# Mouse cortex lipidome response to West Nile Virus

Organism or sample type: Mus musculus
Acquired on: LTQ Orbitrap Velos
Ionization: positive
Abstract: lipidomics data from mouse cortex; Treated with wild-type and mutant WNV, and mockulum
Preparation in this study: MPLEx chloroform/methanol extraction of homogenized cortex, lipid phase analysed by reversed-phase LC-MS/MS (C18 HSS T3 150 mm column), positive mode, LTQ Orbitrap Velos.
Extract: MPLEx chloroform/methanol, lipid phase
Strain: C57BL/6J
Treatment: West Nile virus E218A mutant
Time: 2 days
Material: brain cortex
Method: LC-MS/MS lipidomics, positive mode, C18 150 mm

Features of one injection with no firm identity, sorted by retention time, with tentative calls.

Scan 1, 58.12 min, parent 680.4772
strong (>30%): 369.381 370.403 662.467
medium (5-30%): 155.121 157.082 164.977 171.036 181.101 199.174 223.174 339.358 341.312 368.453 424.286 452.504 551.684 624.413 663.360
Tentative composition C42H67NO4P+. Another ion of the same compound would help confirm this.

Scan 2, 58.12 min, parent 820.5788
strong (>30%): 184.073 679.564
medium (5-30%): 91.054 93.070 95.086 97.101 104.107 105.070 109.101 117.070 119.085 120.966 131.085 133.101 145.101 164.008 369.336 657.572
The ion is C47H83NO8P+. (p = 0.98).
Fragment ions: m/z 369.336 C23H45O3+ | m/z 184.073 C5H15NO4P+ | m/z 145.101 C11H13+ | m/z 133.101 C10H13+ | m/z 131.085 C10H11+ | m/z 119.085 C9H11+ | m/z 117.070 C9H9+ | m/z 109.101 C8H13+ | m/z 105.070 C8H9+ | m/z 104.107 C5H14NO+ | m/z 97.101 C7H13+ | m/z 95.086 C7H11+ | m/z 93.070 C7H9+ | m/z 91.054 C7H7+

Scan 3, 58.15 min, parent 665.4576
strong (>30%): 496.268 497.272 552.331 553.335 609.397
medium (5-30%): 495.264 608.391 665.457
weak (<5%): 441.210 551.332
Tentative composition C42H64O4P+. The selected precursor is its M+2 isotope peak.

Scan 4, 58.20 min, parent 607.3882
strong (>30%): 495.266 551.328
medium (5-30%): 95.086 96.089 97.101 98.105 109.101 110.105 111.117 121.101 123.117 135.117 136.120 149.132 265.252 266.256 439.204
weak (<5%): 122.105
Likely formula C38H55O4P ([M+H]+, ion C38H56O4P+). (p = 0.80).
Fragment ions: m/z 551.328 C34H48O4P+ loss of C4H8 | m/z 495.266 C30H40O4P+ loss of C8H16 | m/z 439.204 C26H32O4P+ loss of C12H24 | m/z 265.252 C18H33O+ | m/z 149.132 C11H17+ | m/z 135.117 C10H15+ | m/z 123.117 C9H15+ | m/z 121.101 C9H13+ | m/z 111.117 C8H15+ | m/z 109.101 C8H13+ | m/z 97.101 C7H13+ | m/z 95.086 C7H11+
Candidates for C38H55O4P [M+H]+, with the chance of each: CC(C)(C)c1ccc(OP(=O)(Oc2ccc(C(C)(C)C)cc2C(C)(C)C)Oc2ccc(C(C)(C)C)cc2C(C)(C)C)cc1 (in silico): 15% | (2-tert-butylphenyl) bis(2,4-ditert-butylphenyl) phosphate, CC(C)(C)c1ccc(OP(=O)(Oc2ccccc2C(C)(C)C)Oc2ccc(C(C)(C)C)cc2C(C)(C)C)c(C(C)(C)C)c1: 6% | other: 79%

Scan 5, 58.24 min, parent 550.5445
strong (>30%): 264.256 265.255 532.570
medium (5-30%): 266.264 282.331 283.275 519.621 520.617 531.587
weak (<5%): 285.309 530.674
The ion is C36H70NO2+. The selected precursor is its M+2 isotope peak.

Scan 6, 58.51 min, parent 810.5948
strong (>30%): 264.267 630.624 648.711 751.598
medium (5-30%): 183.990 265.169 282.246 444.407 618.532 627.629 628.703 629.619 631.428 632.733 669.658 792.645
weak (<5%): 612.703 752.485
Tentative composition C46H85NO8P+. This scan alone may not settle the call.

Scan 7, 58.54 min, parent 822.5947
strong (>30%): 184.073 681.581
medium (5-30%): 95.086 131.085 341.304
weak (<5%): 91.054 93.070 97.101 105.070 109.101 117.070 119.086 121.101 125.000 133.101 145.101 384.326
Tentative composition C47H85NO8P+. (p = 0.80).
Fragment ions: m/z 681.581 C45H77O4+ loss of C2H8NO4P | m/z 341.304 C21H41O3+ | m/z 184.073 C5H15NO4P+ | m/z 131.085 C10H11+ | m/z 109.101 C8H13+ | m/z 95.086 C7H11+ | m/z 91.054 C7H7+

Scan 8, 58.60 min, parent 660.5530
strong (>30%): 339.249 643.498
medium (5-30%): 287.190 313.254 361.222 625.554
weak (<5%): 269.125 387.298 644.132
The ion is C41H74NO5+. This scan alone may not settle the call. Some main peaks are unassigned, so the spectrum may be mixed.

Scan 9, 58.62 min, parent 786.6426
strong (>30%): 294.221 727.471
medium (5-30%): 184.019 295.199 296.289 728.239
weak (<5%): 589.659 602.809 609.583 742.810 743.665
Tentatively the lipid HexCer 39:0;O4 (C45H89NO10, [M+H-H2O]+). (p = 0.56).
Fragment ions: m/z 294.221 C21H28N+

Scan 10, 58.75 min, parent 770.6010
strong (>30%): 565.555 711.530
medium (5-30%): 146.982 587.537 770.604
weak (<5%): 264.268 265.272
Likely formula C42H86NO7P ([M+Na]+, ion C42H86NNaO7P+). Class: Glycerophospholipids. (p = 0.87).
Fragment ions: m/z 770.604 C42H86NNaO7P+ precursor | m/z 711.530 C39H77NaO7P+ loss of C3H9N | m/z 565.555 C37H73O3+ | m/z 146.982 C2H5NaO4P+

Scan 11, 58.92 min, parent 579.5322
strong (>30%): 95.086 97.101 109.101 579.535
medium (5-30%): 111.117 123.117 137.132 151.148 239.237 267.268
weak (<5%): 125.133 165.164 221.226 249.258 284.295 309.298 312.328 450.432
Tentative composition C37H71O4+.
Fragment ions: m/z 579.535 C37H71O4+ precursor | m/z 267.268 C18H35O+ | m/z 239.237 C16H31O+ | m/z 221.226 C16H29+ | m/z 165.164 C12H21+ | m/z 151.148 C11H19+ | m/z 137.132 C10H17+ | m/z 125.133 C9H17+ | m/z 123.117 C9H15+ | m/z 111.117 C8H15+ | m/z 109.101 C8H13+ | m/z 97.101 C7H13+ | m/z 95.086 C7H11+

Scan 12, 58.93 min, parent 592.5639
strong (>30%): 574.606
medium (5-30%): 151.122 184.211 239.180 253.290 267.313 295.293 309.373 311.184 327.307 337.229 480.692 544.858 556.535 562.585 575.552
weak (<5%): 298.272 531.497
The ion is C38H74NO3+. This scan alone may not settle the call. Some main peaks are unassigned, so the spectrum may be mixed.

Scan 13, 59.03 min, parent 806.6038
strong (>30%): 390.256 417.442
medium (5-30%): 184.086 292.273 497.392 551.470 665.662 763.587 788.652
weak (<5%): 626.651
Tentatively the lipid PE 42:4 (C47H86NO8P, [M+H-H2O]+). (p = 0.51)

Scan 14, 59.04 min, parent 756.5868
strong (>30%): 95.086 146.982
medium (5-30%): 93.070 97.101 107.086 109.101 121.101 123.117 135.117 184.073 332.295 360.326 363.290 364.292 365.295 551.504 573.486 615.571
The ion is C43H83NO7P+. Class: Glycerophospholipids. (p = 1.00).
Fragment ions: m/z 615.571 C41H75O3+ loss of C2H8NO4P | m/z 573.486 C37H65O4+ loss of C6H18NO3P | m/z 551.504 C35H67O4+ | m/z 363.290 C23H39O3+ | m/z 360.326 C24H42NO+ | m/z 332.295 C22H38NO+ | m/z 184.073 C5H15NO4P+ | m/z 135.117 C10H15+ | m/z 123.117 C9H15+ | m/z 121.101 C9H13+ | m/z 109.101 C8H13+ | m/z 107.086 C8H11+ | m/z 97.101 C7H13+ | m/z 95.086 C7H11+ | m/z 93.070 C7H9+

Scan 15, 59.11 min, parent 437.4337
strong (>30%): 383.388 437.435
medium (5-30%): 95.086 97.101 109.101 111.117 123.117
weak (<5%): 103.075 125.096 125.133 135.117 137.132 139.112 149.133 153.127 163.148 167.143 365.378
Tentative composition C29H57O2+. Another ion of the same compound would help confirm this. (p = 0.61).
Fragment ions: m/z 437.435 C29H57O2+ precursor | m/z 383.388 C25H51O2+ loss of C4H6 | m/z 365.378 C25H49O+ loss of C4H8O | m/z 167.143 C11H19O+ | m/z 163.148 C12H19+ | m/z 153.127 C10H17O+ | m/z 149.133 C11H17+ | m/z 139.112 C9H15O+ | m/z 137.132 C10H17+ | m/z 135.117 C10H15+ | m/z 125.133 C9H17+ | m/z 125.096 C8H13O+ | m/z 123.117 C9H15+ | m/z 111.117 C8H15+ | m/z 109.101 C8H13+ | m/z 103.075 C5H11O2+ | m/z 97.101 C7H13+ | m/z 95.086 C7H11+

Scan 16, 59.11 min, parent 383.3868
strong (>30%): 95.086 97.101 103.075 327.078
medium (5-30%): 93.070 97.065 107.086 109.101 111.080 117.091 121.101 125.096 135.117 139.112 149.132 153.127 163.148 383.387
Likely formula C25H50O2 ([M+H]+, ion C25H51O2+). (p = 0.87).
Fragment ions: m/z 383.387 C25H51O2+ precursor | m/z 163.148 C12H19+ | m/z 153.127 C10H17O+ | m/z 149.132 C11H17+ | m/z 139.112 C9H15O+ | m/z 135.117 C10H15+ | m/z 125.096 C8H13O+ | m/z 121.101 C9H13+ | m/z 117.091 C6H13O2+ | m/z 111.080 C7H11O+ | m/z 109.101 C8H13+ | m/z 107.086 C8H11+ | m/z 103.075 C5H11O2+ | m/z 97.101 C7H13+ | m/z 97.065 C6H9O+ | m/z 95.086 C7H11+ | m/z 93.070 C7H9+
Candidates for C25H50O2 [M+H]+, with the chance of each: Methyl tetracosanoate, CCCCCCCCCCCCCCCCCCCCCCCC(=O)OC: 38% | other: 62%

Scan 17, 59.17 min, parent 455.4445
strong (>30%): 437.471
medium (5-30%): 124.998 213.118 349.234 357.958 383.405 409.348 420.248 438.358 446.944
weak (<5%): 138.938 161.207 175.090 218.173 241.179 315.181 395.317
Tentative composition C29H59O3+. This scan alone may not settle the call. Some main peaks are unassigned, so the spectrum may be mixed.

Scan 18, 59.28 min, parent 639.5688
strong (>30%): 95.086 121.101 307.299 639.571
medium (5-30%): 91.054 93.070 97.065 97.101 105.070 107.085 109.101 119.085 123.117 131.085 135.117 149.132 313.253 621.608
Tentative composition C43H75O3+.
Fragment ions: m/z 639.571 C43H75O3+ precursor | m/z 313.253 C22H33O+ | m/z 307.299 C21H39O+ | m/z 149.132 C11H17+ | m/z 135.117 C10H15+ | m/z 131.085 C10H11+ | m/z 123.117 C9H15+ | m/z 121.101 C9H13+ | m/z 119.085 C9H11+ | m/z 109.101 C8H13+ | m/z 107.085 C8H11+ | m/z 105.070 C8H9+ | m/z 97.101 C7H13+ | m/z 97.065 C6H9O+ | m/z 95.086 C7H11+ | m/z 93.070 C7H9+ | m/z 91.054 C7H7+

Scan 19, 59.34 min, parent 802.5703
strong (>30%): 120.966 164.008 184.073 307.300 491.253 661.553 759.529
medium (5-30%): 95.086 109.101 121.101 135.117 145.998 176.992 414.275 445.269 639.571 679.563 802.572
Tentative composition C45H82NNaO7P+. (p = 0.88).
Fragment ions: m/z 802.572 C45H82NNaO7P+ precursor | m/z 759.529 C43H77NaO7P+ loss of C2H5N | m/z 661.553 C43H74NaO3+ loss of C2H8NO4P | m/z 491.253 C25H41NaO6P+ | m/z 445.269 C21H43NaO6P+ | m/z 307.300 C21H39O+ | m/z 176.992 C3H7NaO5P+ | m/z 164.008 C2H8NNaO4P+ | m/z 145.998 C2H6NNaO3P+ | m/z 135.117 C10H15+ | m/z 121.101 C9H13+ | m/z 109.101 C8H13+ | m/z 95.086 C7H11+

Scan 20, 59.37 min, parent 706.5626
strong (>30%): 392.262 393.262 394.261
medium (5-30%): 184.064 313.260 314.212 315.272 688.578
Tentative composition C39H79NO7P+. The selected precursor is its M+2 isotope peak.

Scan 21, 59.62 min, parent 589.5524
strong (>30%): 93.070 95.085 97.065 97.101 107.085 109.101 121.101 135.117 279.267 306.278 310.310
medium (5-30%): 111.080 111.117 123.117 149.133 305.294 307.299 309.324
Tentative composition C39H73O3+. (p = 0.59).
Fragment ions: m/z 307.299 C21H39O+ | m/z 279.267 C19H35O+ | m/z 149.133 C11H17+ | m/z 135.117 C10H15+ | m/z 123.117 C9H15+ | m/z 121.101 C9H13+ | m/z 111.117 C8H15+ | m/z 111.080 C7H11O+ | m/z 109.101 C8H13+ | m/z 107.085 C8H11+ | m/z 97.101 C7H13+ | m/z 97.065 C6H9O+ | m/z 95.085 C7H11+ | m/z 93.070 C7H9+

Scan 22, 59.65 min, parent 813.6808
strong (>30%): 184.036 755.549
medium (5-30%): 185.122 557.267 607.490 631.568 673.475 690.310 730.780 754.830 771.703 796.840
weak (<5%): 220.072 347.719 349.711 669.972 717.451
[M+H]+ of SM 42:2;O2, C47H93N2O6P. This scan alone may not settle the call. (p = 0.91).
Fragment ions: m/z 184.036 C4H11NO5P+

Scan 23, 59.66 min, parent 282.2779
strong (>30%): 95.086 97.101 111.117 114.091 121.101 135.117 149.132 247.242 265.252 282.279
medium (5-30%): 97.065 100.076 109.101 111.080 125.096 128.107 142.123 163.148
Tentatively the lipid FA 18:1 amide (C18H35NO, [M+H]+). (p = 0.53).
Fragment ions: m/z 282.279 C18H36NO+ precursor | m/z 265.252 C18H33O+ loss of NH3 | m/z 247.242 C18H31+ loss of H2O + NH3 | m/z 149.132 C11H17+ loss of C7H19NO | m/z 142.123 C8H16NO+ loss of C10H20 | m/z 135.117 C10H15+ loss of C8H21NO | m/z 128.107 C7H14NO+ loss of C11H22 | m/z 125.096 C8H13O+ loss of C10H23N | m/z 121.101 C9H13+ loss of C9H23NO | m/z 114.091 C6H12NO+ loss of C12H24 | m/z 111.117 C8H15+ loss of C10H21NO | m/z 111.080 C7H11O+ loss of C11H25N | m/z 109.101 C8H13+ loss of C10H23NO | m/z 100.076 C5H10NO+ loss of C13H26 | m/z 97.101 C7H13+ loss of C11H23NO | m/z 97.065 C6H9O+ loss of C12H27N | m/z 95.086 C7H11+ loss of C11H25NO

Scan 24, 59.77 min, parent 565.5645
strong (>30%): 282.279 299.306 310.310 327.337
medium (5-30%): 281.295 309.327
Likely N-[2-(hexadecanoylamino)ethyl]octadecanamide, CCCCCCCCCCCCCCCCCC(=O)NCCNC(=O)CCCCCCCCCCCCCCC or a close isomer (C36H72N2O2, [M+H]+). Class: Fatty Acyls. (p = 0.73).
Fragment ions: m/z 327.337 C20H43N2O+ | m/z 310.310 C20H40NO+ | m/z 309.327 C20H41N2+ | m/z 299.306 C18H39N2O+ | m/z 282.279 C18H36NO+ | m/z 281.295 C18H37N2+
Candidates for C36H72N2O2 [M+H]+, with the chance of each: N-[2-(hexadecanoylamino)ethyl]octadecanamide, CCCCCCCCCCCCCCCCCC(=O)NCCNC(=O)CCCCCCCCCCCCCCC: 73% | other: 27%

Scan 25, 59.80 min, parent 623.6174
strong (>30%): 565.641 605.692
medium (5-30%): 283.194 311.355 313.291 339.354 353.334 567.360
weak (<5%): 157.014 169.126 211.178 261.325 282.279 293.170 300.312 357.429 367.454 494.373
Likely inorganic or metal-containing ion. This scan alone may not settle the call. (p = 0.78)
